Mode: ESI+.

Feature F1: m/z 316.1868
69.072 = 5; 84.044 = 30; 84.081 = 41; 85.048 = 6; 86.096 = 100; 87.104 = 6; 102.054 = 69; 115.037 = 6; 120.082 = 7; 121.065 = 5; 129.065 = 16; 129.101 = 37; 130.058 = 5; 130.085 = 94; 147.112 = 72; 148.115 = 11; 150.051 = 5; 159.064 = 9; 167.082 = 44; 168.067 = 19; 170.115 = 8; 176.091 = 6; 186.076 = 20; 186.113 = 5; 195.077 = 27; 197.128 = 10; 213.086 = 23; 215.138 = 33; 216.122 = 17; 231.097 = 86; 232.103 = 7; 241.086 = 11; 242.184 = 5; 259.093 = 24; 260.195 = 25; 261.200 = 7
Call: Fragments with one fitting formula: 147.112 C6H15N2O2+, 102.054 C4H8NO2+, 86.096 C5H12N+, 84.081 C5H10N+, 84.044 C4H6NO+. Tentative formulas, best first: C14H26N3O5+ (score 0.15, explains 86%). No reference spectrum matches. Elutes at 1.6 min.

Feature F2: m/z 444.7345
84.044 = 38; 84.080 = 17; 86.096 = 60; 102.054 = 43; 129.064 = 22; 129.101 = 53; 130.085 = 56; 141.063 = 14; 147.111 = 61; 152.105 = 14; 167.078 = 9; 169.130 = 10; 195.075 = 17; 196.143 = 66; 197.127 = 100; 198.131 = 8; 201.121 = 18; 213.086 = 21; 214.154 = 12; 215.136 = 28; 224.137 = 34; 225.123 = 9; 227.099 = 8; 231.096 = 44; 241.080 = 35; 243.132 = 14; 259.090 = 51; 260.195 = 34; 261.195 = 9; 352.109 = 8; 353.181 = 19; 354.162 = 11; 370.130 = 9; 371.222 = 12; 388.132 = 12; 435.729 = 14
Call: Fragments with one fitting formula: 147.111 C6H15N2O2+, 102.054 C4H8NO2+, 86.096 C5H12N+, 84.080 C5H10N+, 84.044 C4H6NO+. No formula scored well. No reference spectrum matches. Elutes at 3.0 min.

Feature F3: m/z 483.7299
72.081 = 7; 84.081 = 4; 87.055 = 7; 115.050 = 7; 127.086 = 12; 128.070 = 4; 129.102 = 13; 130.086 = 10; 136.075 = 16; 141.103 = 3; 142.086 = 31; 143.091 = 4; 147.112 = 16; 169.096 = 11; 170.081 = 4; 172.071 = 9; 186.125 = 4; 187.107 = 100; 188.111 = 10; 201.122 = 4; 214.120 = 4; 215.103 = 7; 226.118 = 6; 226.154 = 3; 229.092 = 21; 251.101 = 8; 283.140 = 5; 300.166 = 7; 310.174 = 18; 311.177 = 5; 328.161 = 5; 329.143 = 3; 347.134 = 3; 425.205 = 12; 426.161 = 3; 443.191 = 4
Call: Fragments with one fitting formula: 142.086 C7H12NO2+, 87.055 C3H7N2O+, 72.081 C4H10N+. No formula scored well. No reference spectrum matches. Elutes at 2.7 min.

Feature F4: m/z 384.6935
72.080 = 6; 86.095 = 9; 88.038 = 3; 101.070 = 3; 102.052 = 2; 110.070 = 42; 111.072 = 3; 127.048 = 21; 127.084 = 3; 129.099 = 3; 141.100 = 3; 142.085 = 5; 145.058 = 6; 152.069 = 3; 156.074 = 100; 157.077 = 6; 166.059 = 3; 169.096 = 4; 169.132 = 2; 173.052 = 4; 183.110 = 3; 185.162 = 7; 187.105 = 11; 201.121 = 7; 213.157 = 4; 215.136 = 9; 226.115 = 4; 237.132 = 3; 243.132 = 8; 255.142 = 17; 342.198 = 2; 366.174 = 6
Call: Fragments with one fitting formula: 86.095 C5H12N+, 72.080 C4H10N+. No formula scored well. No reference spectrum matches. Elutes at 3.1 min.

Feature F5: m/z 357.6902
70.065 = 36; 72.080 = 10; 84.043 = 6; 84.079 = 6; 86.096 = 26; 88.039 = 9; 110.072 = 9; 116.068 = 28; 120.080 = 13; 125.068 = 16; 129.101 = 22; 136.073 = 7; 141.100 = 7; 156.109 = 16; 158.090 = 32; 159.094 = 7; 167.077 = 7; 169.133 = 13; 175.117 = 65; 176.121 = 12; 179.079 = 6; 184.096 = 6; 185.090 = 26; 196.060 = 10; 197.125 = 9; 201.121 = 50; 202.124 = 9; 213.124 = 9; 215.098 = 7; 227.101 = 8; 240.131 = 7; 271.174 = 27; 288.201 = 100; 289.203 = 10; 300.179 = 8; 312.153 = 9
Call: Fragments with one fitting formula: 88.039 C3H6NO2+, 86.096 C5H12N+, 84.079 C5H10N+, 72.080 C4H10N+, 70.065 C4H8N+. No formula scored well. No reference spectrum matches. Elutes at 3.1 min.

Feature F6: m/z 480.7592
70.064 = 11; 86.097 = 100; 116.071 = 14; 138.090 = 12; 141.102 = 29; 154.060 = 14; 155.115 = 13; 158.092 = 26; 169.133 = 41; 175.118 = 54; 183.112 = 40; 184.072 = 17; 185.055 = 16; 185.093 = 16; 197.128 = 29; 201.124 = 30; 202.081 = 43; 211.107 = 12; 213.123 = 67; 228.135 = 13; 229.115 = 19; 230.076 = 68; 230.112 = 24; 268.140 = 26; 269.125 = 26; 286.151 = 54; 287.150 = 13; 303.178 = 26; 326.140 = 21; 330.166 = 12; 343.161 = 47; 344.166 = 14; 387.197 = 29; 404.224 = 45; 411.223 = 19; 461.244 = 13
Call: Fragments with one fitting formula: 141.102 C7H13N2O+, 116.071 C5H10NO2+, 86.097 C5H12N+, 70.064 C4H8N+. No formula scored well. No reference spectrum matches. Elutes at 2.6 min.

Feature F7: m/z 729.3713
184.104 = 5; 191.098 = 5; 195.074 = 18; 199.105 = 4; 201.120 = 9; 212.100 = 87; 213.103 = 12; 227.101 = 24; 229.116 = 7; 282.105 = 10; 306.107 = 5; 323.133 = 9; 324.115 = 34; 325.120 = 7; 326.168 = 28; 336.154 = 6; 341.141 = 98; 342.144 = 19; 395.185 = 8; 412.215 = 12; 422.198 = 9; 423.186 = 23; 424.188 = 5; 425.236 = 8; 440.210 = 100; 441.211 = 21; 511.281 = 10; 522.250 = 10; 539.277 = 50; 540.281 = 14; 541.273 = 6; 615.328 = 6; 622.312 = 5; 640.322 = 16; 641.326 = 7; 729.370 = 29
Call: Tentative formulas, best first: C42H53N2O9+ (score 0.11, explains 100%). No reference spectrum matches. Elutes at 3.1 min.

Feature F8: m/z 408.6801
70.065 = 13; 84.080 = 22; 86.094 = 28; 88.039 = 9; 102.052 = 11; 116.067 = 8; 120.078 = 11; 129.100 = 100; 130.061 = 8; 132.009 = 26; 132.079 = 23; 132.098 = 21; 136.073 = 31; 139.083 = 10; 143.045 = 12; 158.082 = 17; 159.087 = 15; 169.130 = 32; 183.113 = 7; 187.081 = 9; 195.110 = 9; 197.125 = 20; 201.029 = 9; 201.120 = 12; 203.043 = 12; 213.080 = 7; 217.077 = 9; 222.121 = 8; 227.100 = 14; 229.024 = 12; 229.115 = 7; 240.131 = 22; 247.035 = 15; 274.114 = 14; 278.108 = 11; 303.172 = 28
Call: Fragments with one fitting formula: 88.039 C3H6NO2+, 84.080 C5H10N+, 70.065 C4H8N+. No formula scored well. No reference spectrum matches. Elutes at 3.2 min.

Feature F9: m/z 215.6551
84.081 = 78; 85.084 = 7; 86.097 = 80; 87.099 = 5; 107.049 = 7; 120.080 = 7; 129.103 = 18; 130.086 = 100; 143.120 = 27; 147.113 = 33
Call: No formula scored well. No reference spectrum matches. Elutes at 1.4 min.

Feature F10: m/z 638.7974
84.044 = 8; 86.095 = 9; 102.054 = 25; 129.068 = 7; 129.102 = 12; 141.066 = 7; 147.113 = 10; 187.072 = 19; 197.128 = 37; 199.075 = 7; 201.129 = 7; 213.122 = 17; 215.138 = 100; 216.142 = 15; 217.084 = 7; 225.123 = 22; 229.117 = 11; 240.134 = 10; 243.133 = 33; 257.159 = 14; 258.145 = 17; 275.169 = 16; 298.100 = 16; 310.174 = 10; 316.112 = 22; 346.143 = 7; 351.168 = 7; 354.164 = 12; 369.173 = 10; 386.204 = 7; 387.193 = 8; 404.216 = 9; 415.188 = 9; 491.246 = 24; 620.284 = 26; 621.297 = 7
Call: Fragments with one fitting formula: 102.054 C4H8NO2+, 86.095 C5H12N+, 84.044 C4H6NO+. No formula scored well. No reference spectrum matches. Elutes at 2.9 min.

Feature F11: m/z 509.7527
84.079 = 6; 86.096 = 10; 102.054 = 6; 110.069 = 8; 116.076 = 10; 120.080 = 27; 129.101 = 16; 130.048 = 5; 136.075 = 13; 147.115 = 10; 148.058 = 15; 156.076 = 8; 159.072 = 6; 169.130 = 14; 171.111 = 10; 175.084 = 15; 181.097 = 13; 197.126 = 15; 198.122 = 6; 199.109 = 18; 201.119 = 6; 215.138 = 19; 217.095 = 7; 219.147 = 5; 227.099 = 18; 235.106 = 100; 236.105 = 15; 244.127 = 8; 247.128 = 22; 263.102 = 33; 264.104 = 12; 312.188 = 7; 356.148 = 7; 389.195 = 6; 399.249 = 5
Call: Fragments with one fitting formula: 102.054 C4H8NO2+, 86.096 C5H12N+. No formula scored well. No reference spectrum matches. Elutes at 3.0 min.

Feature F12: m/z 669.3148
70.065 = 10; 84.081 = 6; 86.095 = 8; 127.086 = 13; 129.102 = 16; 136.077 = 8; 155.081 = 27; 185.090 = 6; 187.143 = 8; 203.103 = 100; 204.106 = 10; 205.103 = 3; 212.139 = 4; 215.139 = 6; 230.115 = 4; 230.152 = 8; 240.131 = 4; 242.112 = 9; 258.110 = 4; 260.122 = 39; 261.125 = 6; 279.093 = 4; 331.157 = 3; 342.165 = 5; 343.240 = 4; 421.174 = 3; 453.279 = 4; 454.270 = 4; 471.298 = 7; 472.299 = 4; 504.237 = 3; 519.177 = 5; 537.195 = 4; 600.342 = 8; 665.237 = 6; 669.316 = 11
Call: Fragments with one fitting formula: 86.095 C5H12N+, 84.081 C5H10N+, 70.065 C4H8N+. No formula scored well. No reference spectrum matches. Elutes at 2.8 min.

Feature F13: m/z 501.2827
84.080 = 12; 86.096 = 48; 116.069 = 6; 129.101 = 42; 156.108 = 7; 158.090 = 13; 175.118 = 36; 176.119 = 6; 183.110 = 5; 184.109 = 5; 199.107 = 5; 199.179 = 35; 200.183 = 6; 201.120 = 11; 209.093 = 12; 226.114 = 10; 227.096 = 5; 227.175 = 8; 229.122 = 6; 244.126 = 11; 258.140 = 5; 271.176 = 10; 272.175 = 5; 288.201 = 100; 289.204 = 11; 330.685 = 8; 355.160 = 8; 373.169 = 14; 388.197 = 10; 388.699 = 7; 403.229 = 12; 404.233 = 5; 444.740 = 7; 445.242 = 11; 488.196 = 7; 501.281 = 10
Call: Fragments with one fitting formula: 116.069 C5H10NO2+, 86.096 C5H12N+, 84.080 C5H10N+. No formula scored well. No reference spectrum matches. Elutes at 3.0 min.

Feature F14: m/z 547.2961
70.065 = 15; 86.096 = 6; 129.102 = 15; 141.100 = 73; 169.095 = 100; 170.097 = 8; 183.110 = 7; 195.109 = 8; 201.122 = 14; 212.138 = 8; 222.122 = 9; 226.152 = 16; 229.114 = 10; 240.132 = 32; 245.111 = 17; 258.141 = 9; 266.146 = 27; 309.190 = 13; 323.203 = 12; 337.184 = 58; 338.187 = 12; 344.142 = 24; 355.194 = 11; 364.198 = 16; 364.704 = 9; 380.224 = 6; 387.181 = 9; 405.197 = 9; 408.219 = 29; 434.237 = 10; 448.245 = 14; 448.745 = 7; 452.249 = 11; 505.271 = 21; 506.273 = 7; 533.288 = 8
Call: Fragments with one fitting formula: 86.096 C5H12N+, 70.065 C4H8N+. No formula scored well. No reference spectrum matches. Elutes at 3.1 min.

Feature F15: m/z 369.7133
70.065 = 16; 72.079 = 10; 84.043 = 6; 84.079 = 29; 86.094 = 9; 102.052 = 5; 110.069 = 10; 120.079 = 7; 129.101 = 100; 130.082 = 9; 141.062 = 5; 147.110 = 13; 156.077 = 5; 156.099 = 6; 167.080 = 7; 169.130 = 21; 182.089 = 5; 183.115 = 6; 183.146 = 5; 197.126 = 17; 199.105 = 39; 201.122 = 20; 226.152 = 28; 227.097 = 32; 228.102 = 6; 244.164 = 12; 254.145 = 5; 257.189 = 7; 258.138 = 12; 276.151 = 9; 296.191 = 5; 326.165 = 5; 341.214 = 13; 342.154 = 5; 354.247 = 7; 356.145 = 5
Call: Fragments with one fitting formula: 84.079 C5H10N+, 72.079 C4H10N+, 70.065 C4H8N+. No formula scored well. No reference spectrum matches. Elutes at 3.1 min.

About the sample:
Source given for the study: food metagenome
MS platform: maXis
Extract: ethanol
Material: beef
Method: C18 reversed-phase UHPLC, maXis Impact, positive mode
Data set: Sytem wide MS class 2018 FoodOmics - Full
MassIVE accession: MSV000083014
